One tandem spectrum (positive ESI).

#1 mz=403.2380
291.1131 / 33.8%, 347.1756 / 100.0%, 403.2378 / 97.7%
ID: Tentative composition C24H36O3P+. Observed at 32.8 min.
Assigned peaks: m/z 403.2378 precursor; m/z 347.1756 C20H28O3P+ (loss of C4H8); m/z 291.1131 C16H20O3P+

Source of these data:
Organism: Homo sapiens
Mass spectrometer: LTQ Orbitrap Velos
Preparation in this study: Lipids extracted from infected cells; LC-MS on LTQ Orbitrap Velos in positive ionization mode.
This injection: dose: MOI 5; method: lipidomics, positive ionization, LTQ Orbitrap Velos; time: 12 h post-infection; treatment: mock infection; material: cells; strain: 2B4
Study: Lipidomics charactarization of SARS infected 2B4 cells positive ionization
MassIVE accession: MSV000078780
